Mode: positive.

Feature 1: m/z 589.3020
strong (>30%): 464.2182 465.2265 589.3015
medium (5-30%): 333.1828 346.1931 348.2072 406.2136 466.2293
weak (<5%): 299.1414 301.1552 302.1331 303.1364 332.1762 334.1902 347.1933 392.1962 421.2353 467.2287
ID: Assigned ions: 465.2265 C28H33O6+, 464.2182 C26H30N3O5+. Likely formula C33H40N4O6 ([M+H]+, ion C33H41N4O6+). Class: Tetrapyrroles and derivatives. Retention 185 s.
Candidates for C33H40N4O6 [M+H]+, with the chance of each: CC=C1C(=CC2=NC(=Cc3[nH]c(CC4NC(=O)C(CC)=C4C)c(C)c3CCC(=O)O)C(CCC(=O)O)=C2C)NC(=O)C1C (in silico) 0.13 | none of these 0.87

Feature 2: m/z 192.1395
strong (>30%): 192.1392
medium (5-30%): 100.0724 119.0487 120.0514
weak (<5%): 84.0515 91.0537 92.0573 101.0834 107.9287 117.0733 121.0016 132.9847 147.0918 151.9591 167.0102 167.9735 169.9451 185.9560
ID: Likely formula C12H17NO ([M+H]+, ion C12H18NO+). Class: Benzene and substituted derivatives. Retention 195 s.
Candidates for C12H17NO [M+H]+, with the chance of each: DEET, CCN(CC)C(=O)c1cccc(C)c1 0.34 | none of these 0.66

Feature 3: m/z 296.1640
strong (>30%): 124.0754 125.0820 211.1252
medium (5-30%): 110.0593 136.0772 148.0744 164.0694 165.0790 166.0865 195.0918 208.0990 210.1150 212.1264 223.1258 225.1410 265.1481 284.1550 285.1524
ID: Peaks explained: 166.0865 C9H12NO2+, 164.0694 C9H10NO2+, 148.0744 C9H10NO+, 124.0754 C7H10NO+, 110.0593 C6H8NO+. Ion formula probably C19H22NO2+. Retention 171 s.

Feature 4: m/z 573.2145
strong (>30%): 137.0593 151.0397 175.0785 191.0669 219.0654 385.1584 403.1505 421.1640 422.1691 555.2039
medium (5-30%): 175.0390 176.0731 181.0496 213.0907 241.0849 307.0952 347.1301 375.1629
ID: Neutral losses: H2O to 555.2039. Retention 200 s.

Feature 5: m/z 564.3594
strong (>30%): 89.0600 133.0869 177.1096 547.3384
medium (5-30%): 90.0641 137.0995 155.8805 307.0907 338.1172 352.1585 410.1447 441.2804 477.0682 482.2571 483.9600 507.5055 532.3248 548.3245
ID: Fragment formulas: 548.3245 C23H50NO13+, 133.0869 C6H13O3+, 89.0600 C4H9O2+. [M+NH4]+ of C24H50O13, probably dodecaethylene glycol, OCCOCCOCCOCCOCCOCCOCCOCCOCCOCCOCCOCCO. Retention 154 s.

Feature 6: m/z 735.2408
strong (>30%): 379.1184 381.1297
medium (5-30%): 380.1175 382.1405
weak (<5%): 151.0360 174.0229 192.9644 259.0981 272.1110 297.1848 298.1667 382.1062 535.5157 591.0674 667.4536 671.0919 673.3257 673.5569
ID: Ion formula probably C40H40NaO12+. Retention 179 s.

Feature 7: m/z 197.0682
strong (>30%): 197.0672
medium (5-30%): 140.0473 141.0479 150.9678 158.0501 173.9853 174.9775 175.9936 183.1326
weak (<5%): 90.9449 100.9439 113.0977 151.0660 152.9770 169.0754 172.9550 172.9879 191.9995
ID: Ion formula probably C7H9N4O3+. This scan alone may not settle the call. Retention 48 s.

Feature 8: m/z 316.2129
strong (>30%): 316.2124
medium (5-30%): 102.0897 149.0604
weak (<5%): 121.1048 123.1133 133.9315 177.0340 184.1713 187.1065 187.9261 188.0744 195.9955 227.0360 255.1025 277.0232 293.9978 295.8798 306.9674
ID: Composition C16H30NO5+; not identified further. This scan alone may not settle the call. Retention 131 s.

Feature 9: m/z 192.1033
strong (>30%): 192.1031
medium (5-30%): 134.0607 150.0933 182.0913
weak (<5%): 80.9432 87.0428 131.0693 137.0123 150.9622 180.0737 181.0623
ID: Composition C11H14NO2+; not identified further. This scan alone may not settle the call. Retention 135 s.

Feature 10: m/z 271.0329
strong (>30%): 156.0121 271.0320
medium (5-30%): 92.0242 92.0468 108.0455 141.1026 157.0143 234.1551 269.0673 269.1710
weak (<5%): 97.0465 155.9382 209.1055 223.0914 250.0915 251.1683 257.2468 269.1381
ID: Tentatively sulfamethizole, Cc1nnc(NS(=O)(=O)c2ccc(N)cc2)s1 (C9H10N4O2S2, [M+H]+). Class: Benzene and substituted derivatives. Retention 142 s.
Candidates for C9H10N4O2S2 [M+H]+, with the chance of each: sulfamethizole, Cc1nnc(NS(=O)(=O)c2ccc(N)cc2)s1 0.58 | none of these 0.42

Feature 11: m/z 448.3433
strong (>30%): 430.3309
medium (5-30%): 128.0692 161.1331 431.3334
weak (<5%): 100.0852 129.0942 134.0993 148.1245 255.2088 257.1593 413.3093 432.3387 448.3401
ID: Composition C27H46NO4+; not identified further. This scan alone may not settle the call. Retention 173 s.

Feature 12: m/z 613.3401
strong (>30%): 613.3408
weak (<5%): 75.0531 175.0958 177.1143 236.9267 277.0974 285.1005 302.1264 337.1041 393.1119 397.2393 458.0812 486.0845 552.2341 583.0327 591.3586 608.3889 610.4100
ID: Ion formula probably C26H54NaO14+. This ion alone may not settle the call. Retention 155 s.

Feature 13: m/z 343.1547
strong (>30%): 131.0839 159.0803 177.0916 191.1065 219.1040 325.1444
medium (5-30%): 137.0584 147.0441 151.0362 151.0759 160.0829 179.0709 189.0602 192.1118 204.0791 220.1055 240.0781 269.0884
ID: Fragments: 325.1444 C20H21O4+, 191.1065 C12H15O2+. Composition C20H23O5+; not identified further. Retention 172 s.
Candidates, with the chance of each: 2,5-bis(4-hydroxy-3-methoxyphenyl)-3,4-dimethyloxolan-3-ol, COc1cc(C2OC(c3ccc(O)c(OC)c3)C(C)(O)C2C)ccc1O as [M+H-H2O]+ 0.21 | C=C1C(c2ccc(O)c(OC)c2)OC(c2ccc(O)c(OC)c2)C1C as [M+H]+ 0.08 | none of these 0.71

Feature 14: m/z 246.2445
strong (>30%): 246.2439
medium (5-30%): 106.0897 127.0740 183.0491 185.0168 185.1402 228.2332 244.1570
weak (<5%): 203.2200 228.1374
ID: Composition C14H32NO2+; not identified further. This scan alone may not settle the call. Retention 185 s.

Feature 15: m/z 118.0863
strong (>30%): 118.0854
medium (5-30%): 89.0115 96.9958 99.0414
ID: Composition C5H12NO2+; not identified further. Retention 37 s.

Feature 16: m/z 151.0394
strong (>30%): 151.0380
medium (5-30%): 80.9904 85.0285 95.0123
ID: Fragment formulas: 95.0123 C5H3O2+, 85.0285 C4H5O2+. Likely formula C8H6O3 ([M+H]+, ion C8H7O3+). Retention 182 s.
Candidates for C8H6O3 [M+H]+, with the chance of each: furan-2-yl but-3-ynoate, C#CCC(=O)Oc1ccco1 0.10 | 4-(furan-2-yl)-4-oxobut-2-enal, O=CC=CC(=O)c1ccco1 0.04 | none of these 0.86

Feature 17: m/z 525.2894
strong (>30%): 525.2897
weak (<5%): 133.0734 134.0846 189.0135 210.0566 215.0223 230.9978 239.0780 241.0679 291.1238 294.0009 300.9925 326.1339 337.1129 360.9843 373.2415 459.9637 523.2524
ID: Composition C22H46NaO12+; not identified further. This ion alone may not settle the call. Retention 152 s.

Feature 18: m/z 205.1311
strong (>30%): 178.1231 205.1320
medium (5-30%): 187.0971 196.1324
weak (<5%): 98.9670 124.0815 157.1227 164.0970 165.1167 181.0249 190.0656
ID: Composition C10H18N2NaO+; not identified further. This scan alone may not settle the call. Retention 167 s.

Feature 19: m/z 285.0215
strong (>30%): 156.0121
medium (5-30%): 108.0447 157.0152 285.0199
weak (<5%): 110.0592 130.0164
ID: Assigned ions: 156.0121 C6H6NO2S+, 108.0447 C6H6NO+. [M+H]+ of C10H9ClN4O2S, probably Sulfachloropyridazine, Nc1ccc(S(=O)(=O)Nc2ccc(Cl)nn2)cc1. Class: Benzene and substituted derivatives. Retention 151 s.
Candidates for C10H9ClN4O2S [M+H]+, with the chance of each: Sulfachloropyridazine, Nc1ccc(S(=O)(=O)Nc2ccc(Cl)nn2)cc1 0.89 | Sulfaclozine, Nc1ccc(S(=O)(=O)Nc2cncc(Cl)n2)cc1 0.04 | none of these 0.07

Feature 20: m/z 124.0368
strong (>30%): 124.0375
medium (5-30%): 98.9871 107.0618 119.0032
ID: Ion formula probably C4H7NNaO2+. This scan alone may not settle the call. Retention 34 s.

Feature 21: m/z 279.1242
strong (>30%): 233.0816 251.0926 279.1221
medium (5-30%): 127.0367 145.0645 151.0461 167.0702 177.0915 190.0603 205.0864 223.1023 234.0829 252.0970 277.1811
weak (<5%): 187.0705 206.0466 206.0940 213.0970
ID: Peaks explained: 251.0926 C13H15O5+, 233.0816 C13H13O4+. Likely formula C15H18O5 ([M+H]+, ion C15H19O5+). Retention 197 s.

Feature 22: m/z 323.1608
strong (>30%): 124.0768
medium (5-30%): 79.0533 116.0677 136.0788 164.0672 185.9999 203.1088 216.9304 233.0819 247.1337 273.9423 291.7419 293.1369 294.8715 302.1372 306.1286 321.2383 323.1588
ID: Main product ions: 247.1337 C15H19O3+, 233.0819 C13H13O4+. Ion formula probably C16H23N2O5+. Retention 146 s.

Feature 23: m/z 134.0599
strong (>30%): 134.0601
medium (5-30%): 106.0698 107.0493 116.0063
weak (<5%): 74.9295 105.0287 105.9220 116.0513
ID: Composition C8H8NO+; not identified further. Retention 141 s.

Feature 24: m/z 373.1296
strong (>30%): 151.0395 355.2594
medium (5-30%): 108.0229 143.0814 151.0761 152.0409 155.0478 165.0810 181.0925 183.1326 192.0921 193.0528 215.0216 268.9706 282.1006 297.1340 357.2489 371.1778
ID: Ion formula probably C20H21O7+. Some main peaks are unassigned, so the spectrum may be mixed. Retention 183 s.

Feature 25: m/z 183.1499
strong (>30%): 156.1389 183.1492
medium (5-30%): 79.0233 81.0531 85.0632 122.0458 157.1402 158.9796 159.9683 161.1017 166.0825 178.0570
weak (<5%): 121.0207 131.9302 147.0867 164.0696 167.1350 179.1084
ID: Likely formula C10H18N2O ([M+H]+, ion C10H19N2O+). This scan alone may not settle the call. Retention 170 s.
